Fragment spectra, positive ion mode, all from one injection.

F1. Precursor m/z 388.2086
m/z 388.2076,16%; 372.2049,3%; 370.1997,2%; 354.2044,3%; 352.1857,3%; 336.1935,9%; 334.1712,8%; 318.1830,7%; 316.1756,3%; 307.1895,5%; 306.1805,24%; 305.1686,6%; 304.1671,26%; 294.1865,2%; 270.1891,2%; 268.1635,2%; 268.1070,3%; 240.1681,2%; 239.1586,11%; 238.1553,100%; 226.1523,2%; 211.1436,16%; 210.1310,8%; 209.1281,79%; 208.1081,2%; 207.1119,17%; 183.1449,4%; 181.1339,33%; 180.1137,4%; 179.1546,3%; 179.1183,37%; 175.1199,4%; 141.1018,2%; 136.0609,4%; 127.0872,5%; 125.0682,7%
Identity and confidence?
Ranked ion formulas (unconfirmed): C17H30N3O7+ (score 0.45, explains 90%). Retention time: 4.9 min.

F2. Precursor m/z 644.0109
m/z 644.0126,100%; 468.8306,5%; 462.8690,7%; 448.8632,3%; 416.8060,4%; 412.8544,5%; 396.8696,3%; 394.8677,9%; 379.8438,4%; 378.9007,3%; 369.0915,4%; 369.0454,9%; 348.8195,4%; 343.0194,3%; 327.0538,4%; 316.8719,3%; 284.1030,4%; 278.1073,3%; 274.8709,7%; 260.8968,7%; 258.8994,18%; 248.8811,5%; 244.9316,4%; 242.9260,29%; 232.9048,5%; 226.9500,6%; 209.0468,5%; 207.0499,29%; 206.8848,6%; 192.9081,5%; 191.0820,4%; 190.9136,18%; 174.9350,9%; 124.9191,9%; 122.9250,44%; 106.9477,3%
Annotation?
Likely inorganic or metal-containing ion. A better scan would help confirm this. Retention time: 0.9 min.

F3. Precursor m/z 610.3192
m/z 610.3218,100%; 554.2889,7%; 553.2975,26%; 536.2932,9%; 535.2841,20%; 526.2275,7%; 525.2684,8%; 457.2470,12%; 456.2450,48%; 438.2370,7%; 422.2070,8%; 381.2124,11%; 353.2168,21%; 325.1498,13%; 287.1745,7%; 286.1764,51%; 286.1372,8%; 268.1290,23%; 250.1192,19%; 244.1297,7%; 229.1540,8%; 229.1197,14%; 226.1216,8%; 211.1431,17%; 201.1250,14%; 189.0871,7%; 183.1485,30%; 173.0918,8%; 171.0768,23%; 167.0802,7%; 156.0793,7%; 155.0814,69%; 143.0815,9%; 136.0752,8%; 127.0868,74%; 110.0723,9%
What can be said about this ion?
Tentative composition C27H44N7O9+. Retention time: 8.4 min.
Assigned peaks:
- 110.0723 C5H8N3+
- 127.0868 C6H11N2O+
- 136.0752 C8H10NO+
- 143.0815 C6H11N2O2+
- 155.0814 C7H11N2O2+
- 156.0793 C11H10N+
- 171.0768 C7H11N2O3+
- 173.0918 C7H13N2O3+
- 183.1485 C10H19N2O+
- 201.1250 C9H17N2O3+
- 211.1431 C11H19N2O2+
- 226.1216 C15H16NO+
- 229.1540 C11H21N2O3+
- 250.1192 C12H16N3O3+
- 525.2684 C23H37N6O8+ (loss of C4H7NO)
- 526.2275 C21H32N7O9+ (loss of C6H12)
- 535.2841 C25H39N6O7+ (loss of C2H5NO2)
- 553.2975 C25H41N6O8+ (loss of C2H3NO)
- 554.2889 C24H40N7O8+ (loss of C3H4O)
- 610.3218 precursor

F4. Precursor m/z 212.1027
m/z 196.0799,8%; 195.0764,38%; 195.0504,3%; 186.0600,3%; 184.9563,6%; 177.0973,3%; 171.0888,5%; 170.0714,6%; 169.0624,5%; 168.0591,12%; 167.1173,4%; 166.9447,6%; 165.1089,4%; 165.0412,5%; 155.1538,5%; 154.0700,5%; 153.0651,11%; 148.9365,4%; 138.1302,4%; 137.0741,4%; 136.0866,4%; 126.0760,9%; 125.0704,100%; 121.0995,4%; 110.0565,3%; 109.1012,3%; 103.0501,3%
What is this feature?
Likely formula C9H13N3O3 ([M+H]+, ion C9H14N3O3+). Likely class: Carboxylic acids and derivatives. A better scan would help confirm this. Retention time: 4.7 min.
Structure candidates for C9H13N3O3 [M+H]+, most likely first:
- NC(=O)CC1NC(=O)C2CCCN2C1=O (in silico) 0.06
- 2-amino-3-(4,6-dimethyl-2-oxopyrimidin-1-yl)propanoic acid, Cc1cc(C)n(CC(N)C(=O)O)c(=O)n1 0.04
- not listed 0.90
Assigned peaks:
- 125.0704 C6H9N2O+ (loss of C3H5NO2)
- 153.0651 C7H9N2O2+ (loss of C2H5NO)
- 195.0764 C9H11N2O3+ (loss of NH3)

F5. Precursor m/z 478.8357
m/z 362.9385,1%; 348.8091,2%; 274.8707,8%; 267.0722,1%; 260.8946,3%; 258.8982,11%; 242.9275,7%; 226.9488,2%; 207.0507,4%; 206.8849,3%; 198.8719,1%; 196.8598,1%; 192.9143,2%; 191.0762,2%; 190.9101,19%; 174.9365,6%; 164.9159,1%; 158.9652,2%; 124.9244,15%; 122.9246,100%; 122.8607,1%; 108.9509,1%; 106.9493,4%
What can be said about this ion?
Likely inorganic or metal-containing ion. Retention time: 0.9 min.

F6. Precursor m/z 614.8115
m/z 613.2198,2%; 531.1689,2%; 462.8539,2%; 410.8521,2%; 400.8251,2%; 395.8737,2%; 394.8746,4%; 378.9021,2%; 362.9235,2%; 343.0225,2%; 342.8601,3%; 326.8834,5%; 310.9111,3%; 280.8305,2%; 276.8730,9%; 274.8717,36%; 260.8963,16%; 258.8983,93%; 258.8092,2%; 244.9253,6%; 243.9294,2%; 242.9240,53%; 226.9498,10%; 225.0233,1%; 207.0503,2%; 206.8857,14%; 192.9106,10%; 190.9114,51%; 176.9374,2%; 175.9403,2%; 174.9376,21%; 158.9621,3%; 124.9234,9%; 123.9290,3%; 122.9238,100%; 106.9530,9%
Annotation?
Likely inorganic or metal-containing ion. Retention time: 1.0 min.

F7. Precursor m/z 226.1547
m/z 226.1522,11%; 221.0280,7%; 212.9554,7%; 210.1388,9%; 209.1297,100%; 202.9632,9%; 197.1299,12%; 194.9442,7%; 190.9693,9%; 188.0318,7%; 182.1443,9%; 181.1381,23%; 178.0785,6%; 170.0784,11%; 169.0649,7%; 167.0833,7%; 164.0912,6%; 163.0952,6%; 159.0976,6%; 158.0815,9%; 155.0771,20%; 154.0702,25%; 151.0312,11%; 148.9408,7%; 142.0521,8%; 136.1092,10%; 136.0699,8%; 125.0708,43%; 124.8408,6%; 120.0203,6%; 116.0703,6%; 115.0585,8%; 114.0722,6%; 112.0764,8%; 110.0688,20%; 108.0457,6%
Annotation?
Likely formula C11H19N3O2 ([M+H]+, ion C11H20N3O2+). Likely class: Carboxylic acids and derivatives. A better scan would help confirm this. Retention time: 3.2 min.
Structure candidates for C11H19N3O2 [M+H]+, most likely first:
- NCCCCC1NC(=O)C2CCCN2C1=O 0.35
- not listed 0.65
Assigned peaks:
- 108.0457 C6H6NO+ (loss of C5H14N2O)
- 112.0764 C6H10NO+ (loss of C5H10N2O)
- 116.0703 C5H10NO2+ (loss of C6H10N2)
- 125.0708 C6H9N2O+ (loss of C5H11NO)
- 136.1092 C4H14N3O2+ (loss of C7H6)
- 167.0833 C8H11N2O2+ (loss of C3H9N)
- 197.1299 C10H17N2O2+ (loss of CH3N)
- 209.1297 C11H17N2O2+ (loss of NH3)

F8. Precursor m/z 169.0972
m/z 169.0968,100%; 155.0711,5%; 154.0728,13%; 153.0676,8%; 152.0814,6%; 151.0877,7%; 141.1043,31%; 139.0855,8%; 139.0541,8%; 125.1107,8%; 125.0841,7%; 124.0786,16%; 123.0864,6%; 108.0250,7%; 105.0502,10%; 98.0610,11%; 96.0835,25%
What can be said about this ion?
Tentative composition C8H13N2O2+. Retention time: 8.3 min.

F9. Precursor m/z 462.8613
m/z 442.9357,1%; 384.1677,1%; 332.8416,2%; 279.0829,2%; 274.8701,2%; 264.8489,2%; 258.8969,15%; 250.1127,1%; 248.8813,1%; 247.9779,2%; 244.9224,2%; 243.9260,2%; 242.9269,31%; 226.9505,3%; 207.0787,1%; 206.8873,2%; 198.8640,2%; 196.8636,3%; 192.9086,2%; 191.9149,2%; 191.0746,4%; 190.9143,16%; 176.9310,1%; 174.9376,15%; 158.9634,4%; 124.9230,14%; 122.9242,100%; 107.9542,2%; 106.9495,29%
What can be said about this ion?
Likely inorganic or metal-containing ion. Retention time: 0.9 min.

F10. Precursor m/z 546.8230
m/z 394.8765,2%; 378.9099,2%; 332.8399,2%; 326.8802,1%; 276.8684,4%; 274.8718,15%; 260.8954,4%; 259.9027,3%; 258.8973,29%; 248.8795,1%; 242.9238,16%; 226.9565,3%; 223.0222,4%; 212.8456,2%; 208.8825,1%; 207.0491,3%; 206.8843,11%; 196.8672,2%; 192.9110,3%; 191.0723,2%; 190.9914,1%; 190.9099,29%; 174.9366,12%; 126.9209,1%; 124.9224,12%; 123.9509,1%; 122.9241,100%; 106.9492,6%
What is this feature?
Likely inorganic or metal-containing ion. Retention time: 1.0 min.

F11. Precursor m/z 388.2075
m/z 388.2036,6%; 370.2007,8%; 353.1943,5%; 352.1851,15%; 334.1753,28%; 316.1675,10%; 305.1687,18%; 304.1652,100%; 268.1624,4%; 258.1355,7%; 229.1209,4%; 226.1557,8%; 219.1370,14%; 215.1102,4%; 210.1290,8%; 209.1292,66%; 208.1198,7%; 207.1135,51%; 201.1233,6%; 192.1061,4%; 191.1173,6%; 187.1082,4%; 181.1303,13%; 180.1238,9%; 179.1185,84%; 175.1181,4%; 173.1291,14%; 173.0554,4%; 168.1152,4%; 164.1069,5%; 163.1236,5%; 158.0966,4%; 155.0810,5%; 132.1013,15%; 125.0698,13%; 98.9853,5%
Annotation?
Mass differences fit 2 H2O to 352.1851, 3 H2O to 334.1753. Ranked ion formulas (unconfirmed): C17H30N3O7+ (score 0.42, explains 96%). Retention time: 4.3 min.

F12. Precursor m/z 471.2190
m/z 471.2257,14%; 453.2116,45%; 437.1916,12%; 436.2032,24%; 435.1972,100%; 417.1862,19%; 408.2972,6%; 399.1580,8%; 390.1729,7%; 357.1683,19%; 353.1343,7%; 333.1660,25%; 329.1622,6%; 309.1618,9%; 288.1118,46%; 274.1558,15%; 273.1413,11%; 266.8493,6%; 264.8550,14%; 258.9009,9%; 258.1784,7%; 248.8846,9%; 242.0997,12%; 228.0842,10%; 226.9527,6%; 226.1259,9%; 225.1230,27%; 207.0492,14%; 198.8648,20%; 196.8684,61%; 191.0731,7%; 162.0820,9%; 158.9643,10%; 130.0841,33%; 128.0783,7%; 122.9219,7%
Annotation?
Mass differences fit H2O to 453.2116, 2 H2O to 435.1972, 3 H2O to 417.1862. Retention time: 0.9 min.

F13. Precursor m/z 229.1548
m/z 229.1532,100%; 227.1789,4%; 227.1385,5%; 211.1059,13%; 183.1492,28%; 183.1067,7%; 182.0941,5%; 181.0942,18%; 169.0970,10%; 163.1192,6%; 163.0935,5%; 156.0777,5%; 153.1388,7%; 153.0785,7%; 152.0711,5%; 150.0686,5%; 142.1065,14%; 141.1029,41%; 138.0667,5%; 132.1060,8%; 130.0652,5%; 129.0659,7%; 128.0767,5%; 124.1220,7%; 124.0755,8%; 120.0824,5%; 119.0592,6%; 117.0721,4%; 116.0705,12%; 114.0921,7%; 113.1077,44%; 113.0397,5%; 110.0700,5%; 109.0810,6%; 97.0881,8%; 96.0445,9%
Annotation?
Tentative composition C11H21N2O3+. Retention time: 8.5 min.
Assigned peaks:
- 96.0445 C5H6NO+ (loss of C6H15NO2)
- 113.0397 C9H5+ (loss of C2H16N2O3)
- 113.1077 C6H13N2+ (loss of C5H8O3)
- 114.0921 C6H12NO+ (loss of C5H9NO2)
- 116.0705 C5H10NO2+ (loss of C6H11NO)
- 119.0592 C7H7N2+ (loss of C4H14O3)
- 120.0824 C8H10N+ (loss of C3H11NO3)
- 124.0755 C7H10NO+ (loss of C4H11NO2)
- 129.0659 C5H9N2O2+ (loss of C6H12O)
- 130.0652 C9H8N+ (loss of C2H13NO3)
- 141.1029 C7H13N2O+ (loss of C4H8O2)
- 152.0711 C8H10NO2+ (loss of C3H11NO)
- 153.1388 C9H17N2+ (loss of C2H4O3)
- 169.0970 C8H13N2O2+ (loss of C3H8O)
- 183.1492 C10H19N2O+ (loss of CH2O2)
- 229.1532 precursor

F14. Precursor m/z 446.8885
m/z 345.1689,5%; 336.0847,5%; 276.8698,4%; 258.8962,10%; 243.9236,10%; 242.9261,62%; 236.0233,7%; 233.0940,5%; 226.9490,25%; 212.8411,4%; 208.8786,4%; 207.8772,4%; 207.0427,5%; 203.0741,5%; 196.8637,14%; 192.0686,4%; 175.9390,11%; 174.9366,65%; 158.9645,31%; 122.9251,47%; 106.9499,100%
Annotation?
Likely inorganic or metal-containing ion. Retention time: 1.0 min.

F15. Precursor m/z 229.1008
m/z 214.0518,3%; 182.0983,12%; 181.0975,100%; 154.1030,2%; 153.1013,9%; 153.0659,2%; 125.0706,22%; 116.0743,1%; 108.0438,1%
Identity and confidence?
[M+H]+ of C10H16N2O2S; a weak lead is cyclo(methionylpropyl), CSCCC1NC(=O)C2CCCN2C1=O or something close to it. Retention time: 9.3 min.
Structure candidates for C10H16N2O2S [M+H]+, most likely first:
- cyclo(methionylpropyl), CSCCC1NC(=O)C2CCCN2C1=O 0.60
- not listed 0.40
Assigned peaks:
- 125.0706 C6H9N2O+ (loss of C4H8OS)
- 153.1013 C8H13N2O+ (loss of C2H4OS)
- 181.0975 C9H13N2O2+ (loss of CH4S)

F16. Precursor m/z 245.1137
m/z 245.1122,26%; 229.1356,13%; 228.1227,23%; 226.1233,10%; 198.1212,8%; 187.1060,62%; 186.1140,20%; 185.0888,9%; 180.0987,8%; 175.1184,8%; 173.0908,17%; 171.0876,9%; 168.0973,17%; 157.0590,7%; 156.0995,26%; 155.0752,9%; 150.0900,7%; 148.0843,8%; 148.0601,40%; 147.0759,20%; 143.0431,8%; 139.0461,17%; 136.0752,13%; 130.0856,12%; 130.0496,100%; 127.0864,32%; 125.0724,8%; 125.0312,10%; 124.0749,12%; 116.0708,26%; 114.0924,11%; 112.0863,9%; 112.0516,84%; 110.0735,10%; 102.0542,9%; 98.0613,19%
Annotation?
Mass differences fit C5H7NO3 to 116.0708. Fragments with one fitting formula: 116.0708 C5H10NO2+, 102.0542 C4H8NO2+. Retention time: 1.6 min.

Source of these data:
Source given for the study: Colostethus panamansis
Instrument: maXis
This injection: extract: ethyl acetate; medium: R2A broth; setting: dorsal skin
Dataset: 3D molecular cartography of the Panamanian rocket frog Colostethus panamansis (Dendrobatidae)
